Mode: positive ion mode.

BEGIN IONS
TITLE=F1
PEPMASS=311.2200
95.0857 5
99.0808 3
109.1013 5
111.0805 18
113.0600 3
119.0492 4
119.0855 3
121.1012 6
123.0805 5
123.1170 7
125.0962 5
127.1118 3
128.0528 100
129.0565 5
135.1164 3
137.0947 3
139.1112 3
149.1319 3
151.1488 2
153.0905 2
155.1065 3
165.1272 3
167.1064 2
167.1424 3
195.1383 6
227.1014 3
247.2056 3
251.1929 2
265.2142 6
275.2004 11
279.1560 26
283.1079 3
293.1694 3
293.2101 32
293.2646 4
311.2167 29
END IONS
Tentative composition C18H31O4+. Eluted at 426 s.

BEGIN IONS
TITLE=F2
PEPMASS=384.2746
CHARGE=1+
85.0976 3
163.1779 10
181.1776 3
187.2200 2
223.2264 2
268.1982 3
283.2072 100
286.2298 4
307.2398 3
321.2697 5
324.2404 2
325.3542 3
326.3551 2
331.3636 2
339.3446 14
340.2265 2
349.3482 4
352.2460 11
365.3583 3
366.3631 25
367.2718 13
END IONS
Tentative composition C21H38NO5+. Eluted at 407 s.

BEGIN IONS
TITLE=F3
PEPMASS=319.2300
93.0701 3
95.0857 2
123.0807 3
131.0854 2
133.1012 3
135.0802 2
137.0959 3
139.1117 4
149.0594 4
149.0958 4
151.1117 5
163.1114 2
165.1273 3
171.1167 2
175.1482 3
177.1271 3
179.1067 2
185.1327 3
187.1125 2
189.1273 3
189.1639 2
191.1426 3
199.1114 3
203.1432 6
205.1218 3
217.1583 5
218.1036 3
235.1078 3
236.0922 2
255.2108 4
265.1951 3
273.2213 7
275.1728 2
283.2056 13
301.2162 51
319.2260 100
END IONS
Fragments with one fitting formula: 93.0701 C7H9+. Eluted at 406 s.

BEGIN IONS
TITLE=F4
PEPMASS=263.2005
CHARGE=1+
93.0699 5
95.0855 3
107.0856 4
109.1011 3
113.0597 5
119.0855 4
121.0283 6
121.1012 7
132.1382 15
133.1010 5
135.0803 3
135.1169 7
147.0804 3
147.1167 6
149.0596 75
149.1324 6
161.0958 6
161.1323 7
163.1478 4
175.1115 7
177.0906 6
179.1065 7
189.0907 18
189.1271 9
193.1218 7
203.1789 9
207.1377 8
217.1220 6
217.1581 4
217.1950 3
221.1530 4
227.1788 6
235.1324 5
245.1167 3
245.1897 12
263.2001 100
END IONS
Tentatively the lipid FA 17:4 (C17H26O2, [M+H]+). Eluted at 428 s.

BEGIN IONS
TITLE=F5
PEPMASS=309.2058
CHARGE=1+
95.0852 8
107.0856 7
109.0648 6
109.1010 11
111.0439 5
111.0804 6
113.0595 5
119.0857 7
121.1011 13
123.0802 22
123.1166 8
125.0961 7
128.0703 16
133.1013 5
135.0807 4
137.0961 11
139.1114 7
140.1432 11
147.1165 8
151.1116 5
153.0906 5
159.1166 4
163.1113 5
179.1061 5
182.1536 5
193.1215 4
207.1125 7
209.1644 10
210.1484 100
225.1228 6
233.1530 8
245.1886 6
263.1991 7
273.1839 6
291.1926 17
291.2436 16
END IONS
Tentative composition C18H29O4+. Eluted at 425 s.

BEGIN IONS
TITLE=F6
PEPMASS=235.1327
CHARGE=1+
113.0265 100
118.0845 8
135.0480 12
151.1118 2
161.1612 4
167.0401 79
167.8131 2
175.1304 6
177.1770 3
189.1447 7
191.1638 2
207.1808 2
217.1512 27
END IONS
The ion is C14H19O3+. A better scan would help confirm this. Much of the strong signal is not assigned to this ion. Eluted at 430 s.

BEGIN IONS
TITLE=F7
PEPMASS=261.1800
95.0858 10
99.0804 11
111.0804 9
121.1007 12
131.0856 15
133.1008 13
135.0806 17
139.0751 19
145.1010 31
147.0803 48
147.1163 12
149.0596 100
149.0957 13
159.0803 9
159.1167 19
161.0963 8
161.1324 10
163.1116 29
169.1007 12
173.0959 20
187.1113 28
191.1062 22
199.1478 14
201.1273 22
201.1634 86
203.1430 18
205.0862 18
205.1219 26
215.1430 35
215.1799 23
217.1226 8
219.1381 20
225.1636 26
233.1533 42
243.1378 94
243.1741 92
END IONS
Fragments with one fitting formula: 121.1007 C9H13+, 95.0858 C7H11+. Eluted at 392 s.

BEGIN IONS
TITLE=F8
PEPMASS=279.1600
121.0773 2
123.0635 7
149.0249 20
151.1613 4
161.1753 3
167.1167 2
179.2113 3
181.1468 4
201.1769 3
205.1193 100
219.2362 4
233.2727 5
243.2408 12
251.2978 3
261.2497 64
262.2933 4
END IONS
The ion is C16H23O4+. A better scan would help confirm this. Much of the strong signal is not assigned to this ion. Eluted at 398 s.

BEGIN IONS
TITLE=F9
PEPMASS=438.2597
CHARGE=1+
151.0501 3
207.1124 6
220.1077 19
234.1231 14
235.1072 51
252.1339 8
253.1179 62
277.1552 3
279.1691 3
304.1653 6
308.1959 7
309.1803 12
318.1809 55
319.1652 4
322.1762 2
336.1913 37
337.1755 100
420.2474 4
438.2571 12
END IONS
Ion C22H36N3O6+, likely [M+H]+ of C22H35N3O6; structure open. Class: Carboxylic acids and derivatives. Eluted at 427 s.

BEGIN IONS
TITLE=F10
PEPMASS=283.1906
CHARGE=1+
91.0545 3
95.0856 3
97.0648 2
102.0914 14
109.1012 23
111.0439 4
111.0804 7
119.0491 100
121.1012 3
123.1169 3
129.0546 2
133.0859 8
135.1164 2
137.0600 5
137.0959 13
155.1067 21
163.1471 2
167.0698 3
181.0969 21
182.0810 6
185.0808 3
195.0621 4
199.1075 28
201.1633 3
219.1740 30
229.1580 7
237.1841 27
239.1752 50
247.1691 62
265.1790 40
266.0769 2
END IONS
Tentative composition C16H27O4+. Eluted at 383 s.

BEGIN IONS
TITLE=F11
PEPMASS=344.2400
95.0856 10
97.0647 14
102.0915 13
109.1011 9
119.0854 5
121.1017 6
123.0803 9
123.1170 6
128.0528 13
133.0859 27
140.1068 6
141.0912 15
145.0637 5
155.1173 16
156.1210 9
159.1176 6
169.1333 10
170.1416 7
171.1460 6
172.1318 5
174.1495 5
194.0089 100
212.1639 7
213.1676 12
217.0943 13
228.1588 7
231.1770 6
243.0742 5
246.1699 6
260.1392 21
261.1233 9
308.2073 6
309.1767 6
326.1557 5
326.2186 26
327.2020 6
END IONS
Tentative composition C18H34NO5+. This spectrum alone may not be enough to confirm it. Eluted at 393 s.

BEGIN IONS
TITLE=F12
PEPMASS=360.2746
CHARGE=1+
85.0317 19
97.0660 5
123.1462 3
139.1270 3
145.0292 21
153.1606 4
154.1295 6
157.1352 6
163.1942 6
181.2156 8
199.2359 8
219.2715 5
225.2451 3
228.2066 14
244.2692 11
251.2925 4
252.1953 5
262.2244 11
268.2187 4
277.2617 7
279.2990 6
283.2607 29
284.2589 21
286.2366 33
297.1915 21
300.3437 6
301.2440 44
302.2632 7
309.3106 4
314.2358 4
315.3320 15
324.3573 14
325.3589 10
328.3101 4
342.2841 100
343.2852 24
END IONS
Tentative composition C19H38NO5+. Eluted at 397 s.

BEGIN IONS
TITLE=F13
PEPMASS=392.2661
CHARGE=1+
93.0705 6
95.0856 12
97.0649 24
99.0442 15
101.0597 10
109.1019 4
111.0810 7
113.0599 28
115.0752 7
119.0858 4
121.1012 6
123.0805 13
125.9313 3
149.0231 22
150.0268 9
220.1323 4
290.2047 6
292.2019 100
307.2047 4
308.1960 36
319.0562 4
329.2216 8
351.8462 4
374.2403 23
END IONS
Tentative formulas, best first: C19H38NO7+, score 0.10. Fragments with one fitting formula: 121.1012 C9H13+, 111.0810 C7H11O+, 95.0856 C7H11+, 93.0705 C7H9+. Eluted at 405 s.

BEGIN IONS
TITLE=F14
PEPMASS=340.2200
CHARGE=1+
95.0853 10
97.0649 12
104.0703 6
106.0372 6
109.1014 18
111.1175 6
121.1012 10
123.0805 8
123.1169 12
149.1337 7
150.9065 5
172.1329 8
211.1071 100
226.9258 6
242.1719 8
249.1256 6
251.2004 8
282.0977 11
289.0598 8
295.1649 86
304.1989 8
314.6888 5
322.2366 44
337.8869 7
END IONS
Fragments with one fitting formula: 123.1169 C9H15+, 121.1012 C9H13+, 111.1175 C8H15+, 109.1014 C8H13+, 104.0703 C4H10NO2+, 95.0853 C7H11+. Eluted at 430 s.

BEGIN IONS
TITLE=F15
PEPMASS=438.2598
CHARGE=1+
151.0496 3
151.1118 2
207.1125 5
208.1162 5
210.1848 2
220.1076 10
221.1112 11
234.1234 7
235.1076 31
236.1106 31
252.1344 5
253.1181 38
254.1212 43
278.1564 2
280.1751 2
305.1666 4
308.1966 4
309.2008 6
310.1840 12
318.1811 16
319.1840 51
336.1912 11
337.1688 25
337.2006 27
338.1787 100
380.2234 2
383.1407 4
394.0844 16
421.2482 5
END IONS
Tentative composition C22H36N3O6+. This ion alone may not settle the call. Eluted at 412 s.

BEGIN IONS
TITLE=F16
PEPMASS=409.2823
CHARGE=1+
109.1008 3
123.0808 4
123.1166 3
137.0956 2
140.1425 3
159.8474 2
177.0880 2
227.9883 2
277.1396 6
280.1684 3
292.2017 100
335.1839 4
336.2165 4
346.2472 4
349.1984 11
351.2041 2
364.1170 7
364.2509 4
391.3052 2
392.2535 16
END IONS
Tentative composition C21H37N4O4+. Eluted at 395 s.
Structure candidates for C21H36N4O4 [M+H]+, most likely first: 0.13 CCCCCCCCCC(=O)NC(Cc1cnc[nH]1)C(=O)NC(C(=O)O)C(C)C (in silico) | 0.87 something else

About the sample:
Source: Mus musculus; MERS coronavirus
MS platform: LTQ Orbitrap Velos
Treatment: icMERS-CoV MA1 infection, 5x10^6 pfu
Dose: 5x10^6 pfu
Time: day 4
Strain: C57BL/6J-hDPP4
Method: lipidomics LC-MS/MS positive mode, LTQ Orbitrap Velos, HSS T3
Material: lung
Study: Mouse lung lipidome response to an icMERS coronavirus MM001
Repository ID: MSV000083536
